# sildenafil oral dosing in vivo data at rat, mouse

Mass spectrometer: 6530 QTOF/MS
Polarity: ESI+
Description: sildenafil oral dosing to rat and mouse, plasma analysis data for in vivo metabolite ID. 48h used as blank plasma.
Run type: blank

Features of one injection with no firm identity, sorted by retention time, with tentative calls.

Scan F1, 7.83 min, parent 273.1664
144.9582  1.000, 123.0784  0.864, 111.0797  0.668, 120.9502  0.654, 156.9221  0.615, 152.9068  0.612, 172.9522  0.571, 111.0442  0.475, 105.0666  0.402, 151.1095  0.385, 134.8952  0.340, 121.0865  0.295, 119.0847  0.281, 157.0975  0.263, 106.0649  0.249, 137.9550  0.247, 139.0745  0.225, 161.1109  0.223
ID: Fragments with one fitting formula: 121.0865 C5H13O3+, 106.0649 C7H8N+. No formula scored well. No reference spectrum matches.

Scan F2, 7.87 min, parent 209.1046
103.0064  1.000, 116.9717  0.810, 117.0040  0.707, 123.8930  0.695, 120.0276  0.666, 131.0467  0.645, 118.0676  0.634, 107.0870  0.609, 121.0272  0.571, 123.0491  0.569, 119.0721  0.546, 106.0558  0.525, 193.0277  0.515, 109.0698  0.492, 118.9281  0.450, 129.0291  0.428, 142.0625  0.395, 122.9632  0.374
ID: No formula scored well. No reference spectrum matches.

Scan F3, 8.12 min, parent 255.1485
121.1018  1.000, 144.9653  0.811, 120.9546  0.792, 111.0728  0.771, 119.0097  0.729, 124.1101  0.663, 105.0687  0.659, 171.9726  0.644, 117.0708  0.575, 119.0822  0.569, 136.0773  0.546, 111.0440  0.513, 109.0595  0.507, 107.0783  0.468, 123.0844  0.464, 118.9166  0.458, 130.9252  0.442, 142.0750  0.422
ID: No formula scored well. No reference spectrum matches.

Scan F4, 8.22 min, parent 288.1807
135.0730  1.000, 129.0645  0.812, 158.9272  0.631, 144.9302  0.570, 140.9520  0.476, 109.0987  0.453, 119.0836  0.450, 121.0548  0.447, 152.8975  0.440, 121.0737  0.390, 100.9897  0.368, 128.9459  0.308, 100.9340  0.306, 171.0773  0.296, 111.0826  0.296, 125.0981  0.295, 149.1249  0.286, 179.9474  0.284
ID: No formula scored well. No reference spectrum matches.

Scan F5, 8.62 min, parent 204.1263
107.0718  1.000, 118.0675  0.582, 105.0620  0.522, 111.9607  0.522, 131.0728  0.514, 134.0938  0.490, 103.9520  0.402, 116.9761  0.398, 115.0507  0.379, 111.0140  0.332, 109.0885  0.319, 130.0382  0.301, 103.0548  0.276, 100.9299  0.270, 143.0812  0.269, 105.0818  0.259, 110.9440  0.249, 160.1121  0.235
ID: Fragments with one fitting formula: 160.1121 C11H14N+. No formula scored well. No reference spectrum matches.

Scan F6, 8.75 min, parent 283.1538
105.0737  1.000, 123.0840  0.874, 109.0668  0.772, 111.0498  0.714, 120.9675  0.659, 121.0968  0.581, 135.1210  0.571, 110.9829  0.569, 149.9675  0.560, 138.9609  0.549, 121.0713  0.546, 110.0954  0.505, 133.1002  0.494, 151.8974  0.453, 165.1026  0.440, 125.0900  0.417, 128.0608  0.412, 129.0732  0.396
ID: Tentative composition C15H23O5+. Much of the strong signal is not assigned to this ion.

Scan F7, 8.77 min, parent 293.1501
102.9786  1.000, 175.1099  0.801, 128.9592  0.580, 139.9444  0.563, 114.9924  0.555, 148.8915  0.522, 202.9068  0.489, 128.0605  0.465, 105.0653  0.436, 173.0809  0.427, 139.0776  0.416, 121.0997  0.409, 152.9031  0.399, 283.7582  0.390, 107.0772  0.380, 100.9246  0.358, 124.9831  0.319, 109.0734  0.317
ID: Fragments with one fitting formula: 173.0809 C8H13O4+, 105.0653 C3H9N2O2+. No formula scored well. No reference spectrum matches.

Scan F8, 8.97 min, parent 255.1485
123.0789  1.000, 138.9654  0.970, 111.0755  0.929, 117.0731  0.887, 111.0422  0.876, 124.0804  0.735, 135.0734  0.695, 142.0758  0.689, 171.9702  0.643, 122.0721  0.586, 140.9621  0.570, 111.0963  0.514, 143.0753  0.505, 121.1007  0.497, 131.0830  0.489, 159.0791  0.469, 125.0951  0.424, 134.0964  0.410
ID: Fragments with one fitting formula: 134.0964 C9H12N+, 121.1007 C9H13+. No formula scored well. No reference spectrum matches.

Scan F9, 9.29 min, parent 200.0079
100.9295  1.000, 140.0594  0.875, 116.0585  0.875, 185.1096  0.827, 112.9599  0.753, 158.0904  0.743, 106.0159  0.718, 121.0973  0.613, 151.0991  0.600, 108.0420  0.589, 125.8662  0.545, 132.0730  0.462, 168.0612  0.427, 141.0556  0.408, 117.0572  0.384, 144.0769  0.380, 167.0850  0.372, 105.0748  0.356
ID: No formula scored well. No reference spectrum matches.

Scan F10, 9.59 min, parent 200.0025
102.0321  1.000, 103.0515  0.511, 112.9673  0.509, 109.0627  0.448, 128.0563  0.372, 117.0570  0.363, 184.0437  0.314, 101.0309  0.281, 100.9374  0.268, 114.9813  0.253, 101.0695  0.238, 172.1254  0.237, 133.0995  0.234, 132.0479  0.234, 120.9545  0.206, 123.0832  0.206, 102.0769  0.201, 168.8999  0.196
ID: No formula scored well. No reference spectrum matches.

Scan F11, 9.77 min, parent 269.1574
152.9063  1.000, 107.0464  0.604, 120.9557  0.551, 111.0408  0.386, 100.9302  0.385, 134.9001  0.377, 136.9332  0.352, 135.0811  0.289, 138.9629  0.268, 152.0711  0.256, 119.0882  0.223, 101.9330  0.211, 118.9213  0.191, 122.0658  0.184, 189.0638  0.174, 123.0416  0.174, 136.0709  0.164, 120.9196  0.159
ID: No formula scored well. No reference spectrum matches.

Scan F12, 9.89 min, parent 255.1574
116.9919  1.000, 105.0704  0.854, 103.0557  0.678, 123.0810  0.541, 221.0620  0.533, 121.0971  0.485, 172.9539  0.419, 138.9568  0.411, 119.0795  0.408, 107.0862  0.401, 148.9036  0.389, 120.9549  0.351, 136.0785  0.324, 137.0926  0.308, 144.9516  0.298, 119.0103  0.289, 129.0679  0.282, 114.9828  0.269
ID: Fragments with one fitting formula: 121.0971 C4H13N2O2+. No formula scored well. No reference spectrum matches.

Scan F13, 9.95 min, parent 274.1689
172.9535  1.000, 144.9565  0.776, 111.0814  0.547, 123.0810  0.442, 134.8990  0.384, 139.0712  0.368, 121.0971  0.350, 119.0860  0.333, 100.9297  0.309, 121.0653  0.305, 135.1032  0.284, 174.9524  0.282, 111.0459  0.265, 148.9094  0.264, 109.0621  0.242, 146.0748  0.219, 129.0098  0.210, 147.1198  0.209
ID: No formula scored well. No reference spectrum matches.

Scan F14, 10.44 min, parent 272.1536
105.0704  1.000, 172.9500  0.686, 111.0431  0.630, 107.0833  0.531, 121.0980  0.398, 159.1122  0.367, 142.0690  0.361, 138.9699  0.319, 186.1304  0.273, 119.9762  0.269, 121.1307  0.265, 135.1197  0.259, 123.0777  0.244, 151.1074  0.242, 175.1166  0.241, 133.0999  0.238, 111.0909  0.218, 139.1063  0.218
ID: Fragments with one fitting formula: 105.0704 C8H9+. No formula scored well. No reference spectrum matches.

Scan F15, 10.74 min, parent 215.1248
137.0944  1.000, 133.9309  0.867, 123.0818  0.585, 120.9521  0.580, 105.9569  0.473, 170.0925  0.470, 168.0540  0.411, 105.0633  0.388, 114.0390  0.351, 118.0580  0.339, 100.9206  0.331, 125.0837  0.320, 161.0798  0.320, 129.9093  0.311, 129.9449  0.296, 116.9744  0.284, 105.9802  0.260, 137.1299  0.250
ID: Fragments with one fitting formula: 170.0925 C7H12N3O2+. No formula scored well. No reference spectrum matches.

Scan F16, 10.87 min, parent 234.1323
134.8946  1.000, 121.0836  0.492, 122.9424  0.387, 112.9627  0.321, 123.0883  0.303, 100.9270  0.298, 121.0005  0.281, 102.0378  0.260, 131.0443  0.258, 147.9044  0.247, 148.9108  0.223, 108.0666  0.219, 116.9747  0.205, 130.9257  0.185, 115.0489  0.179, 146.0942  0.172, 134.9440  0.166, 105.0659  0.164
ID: No formula scored well. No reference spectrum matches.

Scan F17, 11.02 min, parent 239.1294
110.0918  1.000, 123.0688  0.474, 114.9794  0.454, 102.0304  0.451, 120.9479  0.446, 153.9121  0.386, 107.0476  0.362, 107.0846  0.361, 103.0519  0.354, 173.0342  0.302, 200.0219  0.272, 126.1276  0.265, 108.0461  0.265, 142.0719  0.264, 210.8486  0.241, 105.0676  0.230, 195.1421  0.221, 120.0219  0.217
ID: Fragments with one fitting formula: 126.1276 C8H16N+. No formula scored well. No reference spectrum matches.

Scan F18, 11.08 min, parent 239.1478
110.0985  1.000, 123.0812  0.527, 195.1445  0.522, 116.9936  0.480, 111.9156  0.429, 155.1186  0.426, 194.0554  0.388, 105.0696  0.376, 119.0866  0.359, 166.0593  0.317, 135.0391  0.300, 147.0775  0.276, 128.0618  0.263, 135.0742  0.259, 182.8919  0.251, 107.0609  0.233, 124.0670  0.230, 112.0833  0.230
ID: Fragments with one fitting formula: 105.0696 C8H9+. No formula scored well. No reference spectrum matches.

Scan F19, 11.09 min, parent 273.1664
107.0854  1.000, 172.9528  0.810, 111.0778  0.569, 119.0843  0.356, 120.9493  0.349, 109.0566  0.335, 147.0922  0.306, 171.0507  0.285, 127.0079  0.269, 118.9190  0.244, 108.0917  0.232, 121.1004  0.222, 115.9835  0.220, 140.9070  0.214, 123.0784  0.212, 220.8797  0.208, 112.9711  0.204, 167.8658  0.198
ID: Fragments with one fitting formula: 107.0854 C8H11+. No formula scored well. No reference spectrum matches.

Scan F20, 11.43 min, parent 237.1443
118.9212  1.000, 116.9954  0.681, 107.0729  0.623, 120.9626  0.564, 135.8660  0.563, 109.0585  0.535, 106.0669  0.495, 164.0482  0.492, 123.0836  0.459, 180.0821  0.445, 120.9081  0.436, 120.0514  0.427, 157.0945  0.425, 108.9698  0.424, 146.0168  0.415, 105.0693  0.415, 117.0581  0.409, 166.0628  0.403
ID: No formula scored well. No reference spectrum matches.

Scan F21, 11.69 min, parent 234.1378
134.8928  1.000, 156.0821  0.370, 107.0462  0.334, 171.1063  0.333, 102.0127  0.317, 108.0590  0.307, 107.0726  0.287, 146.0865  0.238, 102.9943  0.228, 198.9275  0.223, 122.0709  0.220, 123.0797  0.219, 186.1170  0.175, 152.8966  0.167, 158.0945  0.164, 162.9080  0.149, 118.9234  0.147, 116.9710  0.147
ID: No formula scored well. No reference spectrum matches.

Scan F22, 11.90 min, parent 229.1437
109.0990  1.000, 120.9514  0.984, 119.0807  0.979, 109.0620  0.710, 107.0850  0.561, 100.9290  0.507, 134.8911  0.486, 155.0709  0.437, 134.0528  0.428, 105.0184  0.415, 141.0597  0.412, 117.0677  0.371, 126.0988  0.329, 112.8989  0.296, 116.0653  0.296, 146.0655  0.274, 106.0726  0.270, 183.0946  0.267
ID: Tentative composition C12H21O4+. The call may need more than this one scan. Much of the strong signal is not assigned to this ion.

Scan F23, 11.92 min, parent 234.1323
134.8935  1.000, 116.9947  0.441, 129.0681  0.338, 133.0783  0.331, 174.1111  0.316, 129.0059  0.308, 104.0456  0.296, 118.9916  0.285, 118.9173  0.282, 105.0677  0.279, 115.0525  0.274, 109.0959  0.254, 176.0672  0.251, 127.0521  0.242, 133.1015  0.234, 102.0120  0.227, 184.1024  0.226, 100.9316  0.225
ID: Neutral losses: C2H4O2 to 174.1111. Fragments with one fitting formula: 133.1015 C10H13+. No formula scored well. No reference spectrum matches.

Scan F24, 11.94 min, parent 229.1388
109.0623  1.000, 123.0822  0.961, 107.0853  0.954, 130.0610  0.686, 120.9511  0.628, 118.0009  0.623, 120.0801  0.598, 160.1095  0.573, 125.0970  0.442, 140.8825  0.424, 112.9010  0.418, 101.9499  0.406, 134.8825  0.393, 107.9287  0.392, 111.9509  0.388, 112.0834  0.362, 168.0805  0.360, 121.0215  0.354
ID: No formula scored well. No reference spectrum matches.

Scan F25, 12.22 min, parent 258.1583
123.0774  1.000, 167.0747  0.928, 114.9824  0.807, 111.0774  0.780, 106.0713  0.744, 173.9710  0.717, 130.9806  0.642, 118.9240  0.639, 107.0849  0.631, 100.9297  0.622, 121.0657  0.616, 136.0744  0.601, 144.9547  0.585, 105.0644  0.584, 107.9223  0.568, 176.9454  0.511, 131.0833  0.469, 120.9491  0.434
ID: Fragments with one fitting formula: 107.0849 C8H11+. No formula scored well. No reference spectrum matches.
